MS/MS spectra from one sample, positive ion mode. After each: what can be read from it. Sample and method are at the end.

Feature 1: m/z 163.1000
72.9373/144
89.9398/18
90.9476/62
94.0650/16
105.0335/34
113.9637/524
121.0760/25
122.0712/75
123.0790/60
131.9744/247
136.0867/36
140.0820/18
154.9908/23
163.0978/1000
Unassigned. Eluted at 9.3 min.

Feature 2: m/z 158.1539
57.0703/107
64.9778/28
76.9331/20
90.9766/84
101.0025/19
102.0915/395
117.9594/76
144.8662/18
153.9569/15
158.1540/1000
Ion C9H20NO+, likely [M+H]+ of C9H19NO; structure open. A better scan would help confirm this. Estimated probability 0.92. Eluted at 8.9 min.
Peak formulas, by exact mass: 57.0703 C4H9+ (C5H11NO lost); 102.0915 C5H12NO+ (C4H8 lost); 158.1540 C9H20NO+ precursor

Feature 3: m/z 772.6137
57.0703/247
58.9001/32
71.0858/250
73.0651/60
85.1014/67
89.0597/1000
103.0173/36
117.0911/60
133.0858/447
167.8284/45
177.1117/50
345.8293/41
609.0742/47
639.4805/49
[M+NH4]+ of C40H82O12; a weak lead is CCCCCCCCCCCCCCCCCCOCCOCCOCCOCCOCCOCCOCCOCCOCCOCCOCCO or something close to it. Class: Organooxygen compounds. Estimated probability 0.57. Eluted at 9.1 min.
Peak formulas, by exact mass: 57.0703 C4H9+; 71.0858 C5H11+; 73.0651 C4H9O+; 85.1014 C6H13+; 89.0597 C4H9O2+; 117.0911 C6H13O2+; 133.0858 C6H13O3+; 177.1117 C8H17O4+
Chance of each structure for C40H82O12 [M+NH4]+: 0.57 CCCCCCCCCCCCCCCCCCOCCOCCOCCOCCOCCOCCOCCOCCOCCOCCOCCO; 0.43 not listed

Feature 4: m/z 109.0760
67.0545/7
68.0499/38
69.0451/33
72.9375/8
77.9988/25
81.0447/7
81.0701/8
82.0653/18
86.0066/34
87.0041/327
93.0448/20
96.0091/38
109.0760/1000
Ion C6H9N2+, likely [M+H]+ of C6H8N2; structure open. Eluted at 9.3 min.

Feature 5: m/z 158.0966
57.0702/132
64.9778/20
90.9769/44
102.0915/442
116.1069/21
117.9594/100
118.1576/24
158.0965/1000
No confident match or formula. Eluted at 9.0 min.

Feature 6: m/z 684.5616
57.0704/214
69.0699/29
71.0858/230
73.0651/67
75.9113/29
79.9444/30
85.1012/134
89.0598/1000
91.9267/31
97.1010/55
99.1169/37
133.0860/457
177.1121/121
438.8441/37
[M+NH4]+ of C36H74O10; a weak lead is CCCCCCCCCCCCCCCCCCOCCOCCOCCOCCOCCOCCOCCOCCOCCO or something close to it. Estimated probability 0.53. Eluted at 9.1 min.
Peak formulas, by exact mass: 57.0704 C4H9+; 71.0858 C5H11+; 73.0651 C4H9O+; 85.1012 C6H13+; 97.1010 C7H13+
Chance of each structure for C36H74O10 [M+NH4]+: 0.53 CCCCCCCCCCCCCCCCCCOCCOCCOCCOCCOCCOCCOCCOCCOCCO; 0.47 not listed

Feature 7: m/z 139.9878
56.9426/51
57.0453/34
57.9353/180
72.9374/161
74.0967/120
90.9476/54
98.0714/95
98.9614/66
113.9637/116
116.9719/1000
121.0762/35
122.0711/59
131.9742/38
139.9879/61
Probably not a sample metabolite as such: nickel adduct ion, NiC4H6N2+. Estimated probability 0.60. Eluted at 9.0 min.

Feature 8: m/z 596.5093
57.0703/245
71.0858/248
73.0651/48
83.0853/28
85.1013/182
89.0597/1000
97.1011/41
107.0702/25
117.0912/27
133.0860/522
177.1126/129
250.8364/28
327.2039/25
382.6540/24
[M+NH4]+ of C32H66O8; a weak lead is CCCCCCCCCCCCCCCCCCOCCOCCOCCOCCOCCOCCOCCO or something close to it. Estimated probability 0.50. Eluted at 9.2 min.
Peak formulas, by exact mass: 57.0703 C4H9+; 71.0858 C5H11+; 73.0651 C4H9O+; 85.1013 C6H13+; 97.1011 C7H13+
Chance of each structure for C32H66O8 [M+NH4]+: 0.50 CCCCCCCCCCCCCCCCCCOCCOCCOCCOCCOCCOCCOCCO; 0.50 not listed

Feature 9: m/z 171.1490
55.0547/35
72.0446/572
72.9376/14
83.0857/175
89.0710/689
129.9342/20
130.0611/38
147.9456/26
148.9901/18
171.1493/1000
Ion C9H19N2O+, likely [M+H]+ of C9H18N2O; structure open. Estimated probability 0.90. Eluted at 9.2 min.
Peak formulas, by exact mass: 55.0547 C4H7+ (C5H12N2O lost); 72.0446 C3H6NO+ (C6H13N lost); 83.0857 C6H11+ (C3H8N2O lost); 89.0710 C3H9N2O+ (C6H10 lost); 171.1493 C9H19N2O+ precursor
Chance of each structure for C9H18N2O [M+H]+: 0.23 3-Cyclohexyl-1,1-dimethylurea, CN(C)C(=O)NC1CCCCC1; 0.77 not listed

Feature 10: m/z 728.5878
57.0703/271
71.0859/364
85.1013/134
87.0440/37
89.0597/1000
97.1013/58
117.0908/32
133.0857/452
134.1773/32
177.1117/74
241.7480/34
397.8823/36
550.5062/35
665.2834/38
[M+NH4]+ of C38H78O11; a weak lead is CCCCCCCCCCCCCCCCCCOCCOCCOCCOCCOCCOCCOCCOCCOCCOCCO or something close to it. Estimated probability 0.68. Eluted at 9.1 min.
Peak formulas, by exact mass: 57.0703 C4H9+; 71.0859 C5H11+; 85.1013 C6H13+; 97.1013 C7H13+
Chance of each structure for C38H78O11 [M+NH4]+: 0.68 CCCCCCCCCCCCCCCCCCOCCOCCOCCOCCOCCOCCOCCOCCOCCOCCO; 0.32 not listed

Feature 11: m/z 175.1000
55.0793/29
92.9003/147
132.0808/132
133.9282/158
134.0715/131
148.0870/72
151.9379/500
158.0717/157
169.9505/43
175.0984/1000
By mass alone: 158.0717 C9H8N3+, 134.0715 C7H8N3+, 132.0808 C9H10N+. Eluted at 8.9 min.

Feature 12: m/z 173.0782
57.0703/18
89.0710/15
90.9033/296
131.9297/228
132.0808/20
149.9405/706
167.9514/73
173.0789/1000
Reads as inorganic or metal-containing ion. Estimated probability 0.80. Eluted at 9.0 min.

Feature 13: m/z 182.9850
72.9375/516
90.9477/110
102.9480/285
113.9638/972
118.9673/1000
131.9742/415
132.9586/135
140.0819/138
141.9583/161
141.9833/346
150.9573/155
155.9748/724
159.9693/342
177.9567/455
Reads as inorganic or metal-containing ion. Estimated probability 0.80. Eluted at 8.8 min.

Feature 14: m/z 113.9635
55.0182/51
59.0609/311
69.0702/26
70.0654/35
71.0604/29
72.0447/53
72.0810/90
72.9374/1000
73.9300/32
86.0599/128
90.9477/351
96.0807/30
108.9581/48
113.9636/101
Probably not a sample metabolite as such: iron adduct ion, FeC2H4NO+. Estimated probability 0.97. Eluted at 9.2 min.

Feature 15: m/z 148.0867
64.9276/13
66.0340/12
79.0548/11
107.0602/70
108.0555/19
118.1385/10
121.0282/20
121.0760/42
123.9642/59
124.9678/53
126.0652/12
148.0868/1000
Ion formula C8H10N3+; adduct and structure open. Eluted at 9.2 min.

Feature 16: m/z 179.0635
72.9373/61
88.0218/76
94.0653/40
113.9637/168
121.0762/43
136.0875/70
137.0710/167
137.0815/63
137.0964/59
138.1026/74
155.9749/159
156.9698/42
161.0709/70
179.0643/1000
By mass alone: 121.0762 C7H9N2+, 94.0653 C6H8N+. Eluted at 9.3 min.

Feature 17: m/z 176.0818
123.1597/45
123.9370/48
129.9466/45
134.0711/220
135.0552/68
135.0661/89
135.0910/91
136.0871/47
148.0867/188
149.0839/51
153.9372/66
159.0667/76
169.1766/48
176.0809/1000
Ion formula C9H10N3O+; adduct and structure open. A better scan would help confirm this. Eluted at 9.2 min.

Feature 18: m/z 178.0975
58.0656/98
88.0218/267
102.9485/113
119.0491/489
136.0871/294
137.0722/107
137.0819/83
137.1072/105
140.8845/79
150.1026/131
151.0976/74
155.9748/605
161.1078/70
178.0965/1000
Ion formula C9H12N3O+; adduct and structure open. A better scan would help confirm this. Eluted at 8.8 min.

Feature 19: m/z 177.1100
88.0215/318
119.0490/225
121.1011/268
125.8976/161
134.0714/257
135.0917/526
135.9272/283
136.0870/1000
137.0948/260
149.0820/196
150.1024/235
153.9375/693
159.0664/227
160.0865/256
No annotation. Eluted at 8.9 min.

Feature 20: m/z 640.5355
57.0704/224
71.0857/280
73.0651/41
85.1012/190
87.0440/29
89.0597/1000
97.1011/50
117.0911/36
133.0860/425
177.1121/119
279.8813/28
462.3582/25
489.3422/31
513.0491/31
[M+NH4]+ of C34H70O9; a weak lead is CCCCCCCCCCCCCCCCCCOCCOCCOCCOCCOCCOCCOCCOCCO or something close to it. Estimated probability 0.62. Eluted at 9.1 min.
Peak formulas, by exact mass: 57.0704 C4H9+; 71.0857 C5H11+; 73.0651 C4H9O+; 85.1012 C6H13+; 97.1011 C7H13+
Chance of each structure for C34H70O9 [M+NH4]+: 0.62 CCCCCCCCCCCCCCCCCCOCCOCCOCCOCCOCCOCCOCCOCCO; 0.38 not listed

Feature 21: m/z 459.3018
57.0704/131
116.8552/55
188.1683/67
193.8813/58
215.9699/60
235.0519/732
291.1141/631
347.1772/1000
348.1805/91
Ion C28H44O3P+, likely [M+H]+ of C28H43O3P; structure open. Estimated probability 0.89. Eluted at 9.1 min.
Peak formulas, by exact mass: 57.0704 C4H9+; 235.0519 C12H12O3P+; 291.1141 C16H20O3P+ (C12H24 lost); 347.1772 C20H28O3P+ (C8H16 lost)
Chance of each structure for C28H43O3P [M+H]+: 0.49 bis(2,4-ditert-butylphenyl) hydrogen phosphite, CC(C)(C)c1ccc(OP(O)Oc2ccc(C(C)(C)C)cc2C(C)(C)C)c(C(C)(C)C)c1; 0.03 bis(3,5-ditert-butylphenyl) hydrogen phosphite, CC(C)(C)c1cc(OP(O)Oc2cc(C(C)(C)C)cc(C(C)(C)C)c2)cc(C(C)(C)C)c1; 0.03 bis(3,4-ditert-butylphenyl) hydrogen phosphite, CC(C)(C)c1ccc(OP(O)Oc2ccc(C(C)(C)C)c(C(C)(C)C)c2)cc1C(C)(C)C; 0.45 not listed

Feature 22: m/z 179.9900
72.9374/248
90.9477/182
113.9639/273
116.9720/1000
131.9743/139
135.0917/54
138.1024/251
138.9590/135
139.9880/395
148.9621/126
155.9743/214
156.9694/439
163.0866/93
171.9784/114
Reads as inorganic or metal-containing ion. Estimated probability 0.80. Eluted at 9.0 min.

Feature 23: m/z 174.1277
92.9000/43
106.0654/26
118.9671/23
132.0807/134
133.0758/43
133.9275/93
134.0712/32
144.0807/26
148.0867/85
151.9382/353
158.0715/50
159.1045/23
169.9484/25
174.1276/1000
Tentative composition C12H16N+. Eluted at 9.0 min.

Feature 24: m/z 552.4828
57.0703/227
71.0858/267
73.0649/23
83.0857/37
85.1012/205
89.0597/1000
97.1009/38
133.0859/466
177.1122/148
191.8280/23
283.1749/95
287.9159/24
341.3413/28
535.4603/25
[M+NH4]+ of C30H62O7; a weak lead is CCCCCCCCCCCCCCCCCCOCCOCCOCCOCCOCCOCCO or something close to it. Estimated probability 0.67. Eluted at 9.2 min.
Peak formulas, by exact mass: 57.0703 C4H9+; 71.0858 C5H11+; 85.1012 C6H13+; 283.1749 C12H27O7+
Chance of each structure for C30H62O7 [M+NH4]+: 0.67 CCCCCCCCCCCCCCCCCCOCCOCCOCCOCCOCCOCCO; 0.33 not listed

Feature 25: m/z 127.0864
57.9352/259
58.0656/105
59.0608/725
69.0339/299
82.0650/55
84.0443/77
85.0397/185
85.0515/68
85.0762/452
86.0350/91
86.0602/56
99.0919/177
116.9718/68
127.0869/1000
Ion C6H11N2O+, likely [M+H]+ of C6H10N2O; structure open. Estimated probability 0.90. Eluted at 9.3 min.
Peak formulas, by exact mass: 58.0656 C3H8N+ (C3H3NO lost); 59.0608 C2H7N2+ (C4H4O lost); 69.0339 C4H5O+ (C2H6N2 lost); 82.0650 C5H8N+ (CH3NO lost); 84.0443 C4H6NO+ (C2H5N lost); 85.0397 C3H5N2O+ (C3H6 lost); 85.0762 C4H9N2+ (C2H2O lost); 86.0602 C4H8NO+ (C2H3N lost); 99.0919 C5H11N2+ (CO lost); 127.0869 C6H11N2O+ precursor
Chance of each structure for C6H10N2O [M+H]+: 0.45 2,4-dimethyl-4,5-dihydro-1H-pyrimidin-6-one, CC1=NC(C)CC(=O)N1; 0.06 2-methyl-1,4,5,6-tetrahydro-1,3-diazepin-7-one, CC1=NCCCC(=O)N1; 0.49 not listed

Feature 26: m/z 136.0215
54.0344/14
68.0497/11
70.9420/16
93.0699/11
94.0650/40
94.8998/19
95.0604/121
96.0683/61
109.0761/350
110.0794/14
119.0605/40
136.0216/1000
No annotation. Eluted at 9.0 min.

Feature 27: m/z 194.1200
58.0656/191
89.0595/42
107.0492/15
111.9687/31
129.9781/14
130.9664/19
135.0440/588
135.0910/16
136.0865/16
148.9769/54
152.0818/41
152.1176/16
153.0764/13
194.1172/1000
Ion C11H16NO2+, likely [M+H]+ of C11H15NO2; structure open. Estimated probability 0.86. Eluted at 8.8 min.
Peak formulas, by exact mass: 58.0656 C3H8N+ (C8H8O2 lost); 135.0440 C8H7O2+ (C3H9N lost); 194.1172 C11H16NO2+ precursor
Chance of each structure for C11H15NO2 [M+H]+: 0.35 Butyl 4-aminobenzoate, CCCCOC(=O)c1ccc(N)cc1; 0.04 pentyl pyridine-4-carboxylate, CCCCCOC(=O)c1ccncc1; 0.61 not listed

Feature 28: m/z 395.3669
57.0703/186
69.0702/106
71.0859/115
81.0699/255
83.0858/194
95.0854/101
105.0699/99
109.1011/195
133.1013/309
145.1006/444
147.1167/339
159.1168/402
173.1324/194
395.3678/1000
Ion C29H47+, likely [M+H-2H2O]+ of C29H50O2; structure open. Estimated probability 0.85. Eluted at 9.1 min.
Peak formulas, by exact mass: 57.0703 C4H9+; 69.0702 C5H9+; 71.0859 C5H11+; 81.0699 C6H9+; 83.0858 C6H11+; 95.0854 C7H11+; 105.0699 C8H9+; 109.1011 C8H13+; 133.1013 C10H13+; 145.1006 C11H13+; 147.1167 C11H15+; 159.1168 C12H15+; 173.1324 C13H17+; 395.3678 C29H47+ precursor

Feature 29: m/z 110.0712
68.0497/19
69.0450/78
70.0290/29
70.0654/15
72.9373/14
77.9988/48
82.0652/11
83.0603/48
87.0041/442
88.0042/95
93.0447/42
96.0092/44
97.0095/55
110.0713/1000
Tentative composition C5H8N3+. A better scan would help confirm this. Eluted at 9.2 min.

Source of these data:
Organism: Homo sapiens
MS platform: Q Exactive
This injection: material: saliva; extract: 80% methanol; time: 10:00 h
Project: SEED - Saliva Dataset
Repository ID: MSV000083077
